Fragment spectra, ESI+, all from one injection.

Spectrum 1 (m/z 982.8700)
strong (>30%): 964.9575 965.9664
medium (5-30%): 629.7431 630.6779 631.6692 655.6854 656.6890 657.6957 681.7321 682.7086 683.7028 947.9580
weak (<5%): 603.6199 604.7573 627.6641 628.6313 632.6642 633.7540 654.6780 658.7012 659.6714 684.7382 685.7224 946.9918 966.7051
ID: The ion is C63H114NO6+. What was isolated is the M+2 isotope of that ion. tR 71.6 min.

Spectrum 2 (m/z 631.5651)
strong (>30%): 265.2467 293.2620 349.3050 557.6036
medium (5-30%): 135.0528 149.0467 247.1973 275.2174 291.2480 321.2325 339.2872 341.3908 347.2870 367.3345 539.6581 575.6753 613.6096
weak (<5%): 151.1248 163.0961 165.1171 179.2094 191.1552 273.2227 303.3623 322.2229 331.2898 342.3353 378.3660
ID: The ion is C41H75O4+. A better scan would help confirm this. tR 71.7 min.

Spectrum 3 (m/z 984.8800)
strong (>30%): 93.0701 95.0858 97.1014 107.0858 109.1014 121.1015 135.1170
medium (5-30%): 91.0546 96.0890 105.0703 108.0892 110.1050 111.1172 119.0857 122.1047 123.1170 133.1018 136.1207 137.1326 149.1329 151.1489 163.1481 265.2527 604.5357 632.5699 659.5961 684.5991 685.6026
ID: Fragments with one fitting formula: 121.1015 C9H13+, 109.1014 C8H13+, 97.1014 C7H13+, 95.0858 C7H11+, 93.0701 C7H9+. tR 72.0 min.

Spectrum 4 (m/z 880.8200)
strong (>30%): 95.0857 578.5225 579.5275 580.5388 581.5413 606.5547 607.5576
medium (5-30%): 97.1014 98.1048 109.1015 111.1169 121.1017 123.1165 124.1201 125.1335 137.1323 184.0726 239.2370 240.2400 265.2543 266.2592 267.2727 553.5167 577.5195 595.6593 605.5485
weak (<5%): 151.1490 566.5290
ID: Fragments with one fitting formula: 123.1165 C9H15+, 111.1169 C8H15+, 109.1015 C8H13+, 97.1014 C7H13+, 95.0857 C7H11+. tR 71.7 min.

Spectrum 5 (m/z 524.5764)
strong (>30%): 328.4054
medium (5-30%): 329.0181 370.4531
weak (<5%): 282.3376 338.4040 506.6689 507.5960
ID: The ion is C35H74NO+. A better scan would help confirm this. tR 72.1 min.

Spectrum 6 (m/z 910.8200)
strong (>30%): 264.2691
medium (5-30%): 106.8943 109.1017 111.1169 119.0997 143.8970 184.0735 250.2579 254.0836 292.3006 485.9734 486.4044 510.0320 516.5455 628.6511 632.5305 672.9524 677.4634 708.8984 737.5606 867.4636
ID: Likely formula C59H107NO5 ([M+H]+, ion C59H108NO5+). A better scan would help confirm this. tR 71.6 min.
Possible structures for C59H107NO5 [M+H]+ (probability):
  CCCCCCC=CCC=CCCCCCCCCCC(=O)OCCCCCC=CCC=CCCCCCCCCCC(=O)NC(CO)C(O)C=CCCCCCCCCCCCCC, p=22%
  CCCCCCC=CCC=CCCCCCCCC(=O)OCCCCCC=CC=CCCCCCCCCCCCCC(=O)NC(CO)C(O)C=CCCCCCCCCCCCCC, p=16%
  CCCCC=CCC=CCCCCCCCC(=O)OCCC=CCC=CCCCCCCCCCCCCCCCCC(=O)NC(CO)C(O)C=CCCCCCCCCCCCCC, p=3%
  none of these, p=59%

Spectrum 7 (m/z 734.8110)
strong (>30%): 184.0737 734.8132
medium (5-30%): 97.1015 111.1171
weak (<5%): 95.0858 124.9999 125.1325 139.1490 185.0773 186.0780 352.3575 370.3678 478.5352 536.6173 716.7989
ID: Fragments with one fitting formula: 111.1171 C8H15+, 97.1015 C7H13+. tR 71.9 min.

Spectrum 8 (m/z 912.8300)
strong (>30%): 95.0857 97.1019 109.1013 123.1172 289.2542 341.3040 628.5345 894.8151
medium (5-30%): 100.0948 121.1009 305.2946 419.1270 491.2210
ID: Fragments with one fitting formula: 123.1172 C9H15+, 121.1009 C9H13+, 109.1013 C8H13+, 97.1019 C7H13+, 95.0857 C7H11+. tR 71.8 min.

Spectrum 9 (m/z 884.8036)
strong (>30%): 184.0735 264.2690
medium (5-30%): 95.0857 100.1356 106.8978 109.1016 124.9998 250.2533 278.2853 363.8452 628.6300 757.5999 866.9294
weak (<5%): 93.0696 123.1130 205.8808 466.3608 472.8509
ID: Fragments with one fitting formula: 109.1016 C8H13+, 95.0857 C7H11+. tR 71.4 min.

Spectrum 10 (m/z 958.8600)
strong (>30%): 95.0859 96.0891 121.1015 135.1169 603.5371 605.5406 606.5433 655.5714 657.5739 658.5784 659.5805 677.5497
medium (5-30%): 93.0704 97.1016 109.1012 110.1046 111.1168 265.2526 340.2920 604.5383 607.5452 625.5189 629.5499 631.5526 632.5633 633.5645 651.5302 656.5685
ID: Fragments with one fitting formula: 135.1169 C10H15+, 121.1015 C9H13+, 109.1012 C8H13+, 95.0859 C7H11+, 93.0704 C7H9+. tR 71.5 min.

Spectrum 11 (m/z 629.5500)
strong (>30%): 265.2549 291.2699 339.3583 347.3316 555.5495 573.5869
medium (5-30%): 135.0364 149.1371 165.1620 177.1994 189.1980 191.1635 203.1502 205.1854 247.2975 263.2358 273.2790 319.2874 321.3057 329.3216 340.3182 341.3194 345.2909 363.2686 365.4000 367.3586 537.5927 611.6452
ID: Peaks explained: 555.5495 C39H71O+, 347.3316 C24H43O+, 291.2699 C20H35O+, 273.2790 C17H37O2+. Best ion formula, uncertain: C41H73O4+. tR 72.0 min.

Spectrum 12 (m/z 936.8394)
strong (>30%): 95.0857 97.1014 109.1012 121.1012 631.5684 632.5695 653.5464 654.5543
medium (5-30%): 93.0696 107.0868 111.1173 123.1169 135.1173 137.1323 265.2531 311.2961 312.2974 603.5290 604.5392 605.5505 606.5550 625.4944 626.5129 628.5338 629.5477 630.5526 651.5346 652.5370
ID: Best ion formula, uncertain: C61H110NO5+. Another ion of the same compound would help confirm this. tR 71.9 min.

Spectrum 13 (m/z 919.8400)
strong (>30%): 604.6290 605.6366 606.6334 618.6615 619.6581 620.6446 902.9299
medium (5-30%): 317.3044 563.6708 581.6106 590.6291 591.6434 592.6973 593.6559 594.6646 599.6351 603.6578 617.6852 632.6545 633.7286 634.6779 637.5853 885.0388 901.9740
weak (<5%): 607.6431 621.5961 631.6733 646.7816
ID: Best ion formula, uncertain: C57H111N2O6+. Another ion of the same compound would help confirm this. tR 71.6 min.

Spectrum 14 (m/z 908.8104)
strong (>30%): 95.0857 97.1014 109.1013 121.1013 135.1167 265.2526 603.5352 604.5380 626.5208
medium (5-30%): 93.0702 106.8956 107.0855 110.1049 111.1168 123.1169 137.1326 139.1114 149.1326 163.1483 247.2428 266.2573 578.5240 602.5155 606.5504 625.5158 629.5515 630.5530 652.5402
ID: Fragments with one fitting formula: 135.1167 C10H15+, 121.1013 C9H13+, 109.1013 C8H13+, 97.1014 C7H13+, 95.0857 C7H11+. tR 71.4 min.

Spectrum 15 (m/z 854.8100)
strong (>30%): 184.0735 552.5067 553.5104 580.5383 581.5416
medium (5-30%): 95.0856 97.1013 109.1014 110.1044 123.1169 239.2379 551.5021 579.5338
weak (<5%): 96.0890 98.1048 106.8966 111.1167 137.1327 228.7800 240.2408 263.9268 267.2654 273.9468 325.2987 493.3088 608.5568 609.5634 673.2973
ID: Fragments with one fitting formula: 123.1169 C9H15+, 109.1014 C8H13+, 97.1013 C7H13+, 95.0856 C7H11+. tR 71.8 min.

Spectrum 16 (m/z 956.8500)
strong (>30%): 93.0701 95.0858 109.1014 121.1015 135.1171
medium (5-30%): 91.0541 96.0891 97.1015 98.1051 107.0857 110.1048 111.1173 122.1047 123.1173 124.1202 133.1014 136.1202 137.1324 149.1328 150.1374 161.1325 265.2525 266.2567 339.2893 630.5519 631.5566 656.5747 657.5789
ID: Fragments with one fitting formula: 135.1171 C10H15+, 121.1015 C9H13+, 109.1014 C8H13+, 95.0858 C7H11+, 93.0701 C7H9+. tR 71.3 min.

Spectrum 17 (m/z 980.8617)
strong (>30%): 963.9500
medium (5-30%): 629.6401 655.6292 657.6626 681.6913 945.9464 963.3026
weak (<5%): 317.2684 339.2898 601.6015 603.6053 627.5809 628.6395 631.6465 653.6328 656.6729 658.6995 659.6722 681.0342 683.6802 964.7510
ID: Best ion formula, uncertain: C63H114NO6+. Much of the strong signal is not assigned to this ion. tR 71.5 min.

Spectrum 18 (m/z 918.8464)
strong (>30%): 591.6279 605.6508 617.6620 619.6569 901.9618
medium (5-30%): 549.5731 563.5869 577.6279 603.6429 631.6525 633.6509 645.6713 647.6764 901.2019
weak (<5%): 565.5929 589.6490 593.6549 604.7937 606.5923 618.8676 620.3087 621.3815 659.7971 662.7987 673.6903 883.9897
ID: Peaks explained: 617.6620 C43H85O+, 603.6429 C42H83O+, 577.6279 C40H81O+. Best ion formula, uncertain: C58H112NO6+. tR 72.0 min.

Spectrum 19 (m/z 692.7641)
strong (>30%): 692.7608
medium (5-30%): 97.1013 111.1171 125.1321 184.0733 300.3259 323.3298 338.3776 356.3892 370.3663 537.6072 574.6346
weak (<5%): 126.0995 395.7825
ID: Fragments with one fitting formula: 125.1321 C9H17+, 111.1171 C8H15+, 97.1013 C7H13+. tR 71.5 min.

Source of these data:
Organism or sample type: Homo sapiens
Acquired on: LTQ Orbitrap Velos
This injection: time: 48 h; treatment: icMERS-CoV infection; extract: MPLEx chloroform/methanol, lipid phase; material: primary human airway epithelial cells; method: lipidomics, positive mode, LC-MS/MS, LTQ Orbitrap Velos
Project: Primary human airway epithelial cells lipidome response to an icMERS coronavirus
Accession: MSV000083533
